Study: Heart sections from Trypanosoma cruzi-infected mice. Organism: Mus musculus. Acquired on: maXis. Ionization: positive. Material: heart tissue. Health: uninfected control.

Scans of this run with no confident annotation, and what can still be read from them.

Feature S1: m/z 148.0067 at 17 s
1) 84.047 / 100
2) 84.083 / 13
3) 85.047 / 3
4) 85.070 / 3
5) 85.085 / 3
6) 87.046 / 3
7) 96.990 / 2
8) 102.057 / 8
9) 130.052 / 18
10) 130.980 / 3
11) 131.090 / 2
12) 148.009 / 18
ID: Tentative composition C4H6NO3S+. A better scan would help confirm this. Much of the strong signal is not assigned to this ion.

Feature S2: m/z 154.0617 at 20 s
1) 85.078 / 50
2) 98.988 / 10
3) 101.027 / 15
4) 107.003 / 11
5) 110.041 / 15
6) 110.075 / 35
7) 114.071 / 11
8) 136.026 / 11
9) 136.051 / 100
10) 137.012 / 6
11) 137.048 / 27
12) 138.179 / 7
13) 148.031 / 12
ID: Tentative composition C6H8N3O2+. A better scan would help confirm this. Much of the strong signal is not assigned to this ion.

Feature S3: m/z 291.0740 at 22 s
1) 104.889 / 5
2) 110.073 / 6
3) 118.037 / 7 "C4H5N3Na+"
4) 136.050 / 14 "C6H6N3O+"
5) 136.124 / 4
6) 144.958 / 4
7) 154.062 / 4
8) 155.090 / 4
9) 156.048 / 6
10) 159.030 / 100
11) 160.039 / 5
12) 160.967 / 4
13) 162.117 / 10
14) 169.993 / 8
15) 183.031 / 4
16) 184.016 / 22
17) 191.044 / 4
18) 192.027 / 6
19) 214.046 / 4
20) 249.041 / 5
21) 273.013 / 4
22) 291.074 / 32
ID: [M+Na]+ of C10H12N4O5; best candidate, uncertain: Inosine, O=c1nc[nH]c2c1ncn2C1OC(CO)C(O)C1O. A better scan would help confirm this. Estimated probability 0.63.
Possible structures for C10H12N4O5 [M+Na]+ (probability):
Inosine, O=c1nc[nH]c2c1ncn2C1OC(CO)C(O)C1O, p=0.63
Allopurinol riboside, OCC1OC(n2ncc3c(O)ncnc32)C(O)C1O, p=0.03
something else, p=0.34

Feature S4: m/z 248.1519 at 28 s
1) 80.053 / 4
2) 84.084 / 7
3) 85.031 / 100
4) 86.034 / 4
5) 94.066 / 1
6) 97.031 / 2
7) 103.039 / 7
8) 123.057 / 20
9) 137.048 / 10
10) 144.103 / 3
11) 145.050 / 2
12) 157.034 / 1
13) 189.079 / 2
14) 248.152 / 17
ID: Tentative composition C11H22NO5+. Much of the strong signal is not assigned to this ion.

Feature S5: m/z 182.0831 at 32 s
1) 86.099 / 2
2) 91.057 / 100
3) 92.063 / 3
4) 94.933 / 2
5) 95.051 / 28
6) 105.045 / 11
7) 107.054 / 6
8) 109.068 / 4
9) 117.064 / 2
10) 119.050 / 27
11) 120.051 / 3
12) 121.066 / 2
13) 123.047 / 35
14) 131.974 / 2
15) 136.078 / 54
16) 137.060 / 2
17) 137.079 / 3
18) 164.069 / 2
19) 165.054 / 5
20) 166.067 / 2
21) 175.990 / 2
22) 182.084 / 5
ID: The ion is C9H12NO3+. Much of the strong signal is not assigned to this ion.

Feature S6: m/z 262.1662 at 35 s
1) 84.052 / 4
2) 84.083 / 6 "C5H10N+"
3) 85.030 / 100 "C4H5O2+"
4) 86.032 / 2
5) 86.100 / 15
6) 87.094 / 2
7) 96.042 / 2
8) 101.027 / 3
9) 103.039 / 4
10) 122.071 / 2
11) 129.083 / 4
12) 137.048 / 7
13) 137.080 / 3
14) 144.105 / 8
15) 145.045 / 3
16) 193.009 / 3
17) 196.111 / 2
18) 204.120 / 3
19) 212.026 / 2
20) 215.141 / 7
21) 235.189 / 3
22) 262.167 / 26 "precursor"
ID: Tentative composition C12H24NO5+. Estimated probability 0.57.

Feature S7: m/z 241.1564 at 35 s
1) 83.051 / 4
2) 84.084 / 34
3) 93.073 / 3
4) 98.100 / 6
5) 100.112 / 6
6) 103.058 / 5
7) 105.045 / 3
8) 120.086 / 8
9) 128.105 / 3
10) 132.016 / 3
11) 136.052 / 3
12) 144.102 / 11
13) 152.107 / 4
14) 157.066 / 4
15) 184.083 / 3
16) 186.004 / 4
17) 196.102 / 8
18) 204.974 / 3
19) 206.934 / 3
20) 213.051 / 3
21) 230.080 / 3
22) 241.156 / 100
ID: Tentative composition C12H21N2O3+. A better scan would help confirm this.

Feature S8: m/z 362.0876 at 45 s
1) 84.050 / 7
2) 88.027 / 6
3) 97.031 / 7
4) 99.093 / 6 "C5H11N2+"
5) 105.039 / 5
6) 110.977 / 8
7) 116.019 / 6
8) 119.036 / 6
9) 123.070 / 6
10) 125.019 / 10
11) 126.021 / 8
12) 136.064 / 100
13) 137.047 / 24
14) 137.066 / 10
15) 151.093 / 5
16) 196.131 / 5
17) 213.021 / 4
18) 217.064 / 6
19) 237.087 / 4
20) 262.064 / 8
21) 291.104 / 4
22) 291.695 / 6
ID: Tentative composition C11H17N5O7P+. A better scan would help confirm this. Estimated probability 0.71.
Possible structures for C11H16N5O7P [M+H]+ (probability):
COP(=O)(O)OCC1OC(n2cnc3c(N)ncnc32)C(O)C1O, p=0.14
2'-O-methyladenosine 5'-monophosphate, COC1C(O)C(COP(=O)(O)O)OC1n1cnc2c(N)ncnc21, p=0.06
Nc1ncnc2c1ncn2C1OC(COCP(=O)(O)O)C(O)C1O, p=0.03
something else, p=0.77
